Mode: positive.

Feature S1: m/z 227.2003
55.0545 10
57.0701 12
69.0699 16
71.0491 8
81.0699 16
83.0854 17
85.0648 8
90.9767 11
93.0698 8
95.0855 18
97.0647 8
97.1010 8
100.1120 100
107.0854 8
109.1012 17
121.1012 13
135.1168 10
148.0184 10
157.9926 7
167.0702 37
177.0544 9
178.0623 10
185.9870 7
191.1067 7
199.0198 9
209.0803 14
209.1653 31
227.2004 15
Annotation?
C14H27O2+; most likely C14H26O2 as [M+H]+. No structure assigned. tR 79 s.

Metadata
Instrument: Q Exactive
Sample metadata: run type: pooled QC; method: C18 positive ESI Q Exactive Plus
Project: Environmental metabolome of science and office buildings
Keywords: built environment
Repository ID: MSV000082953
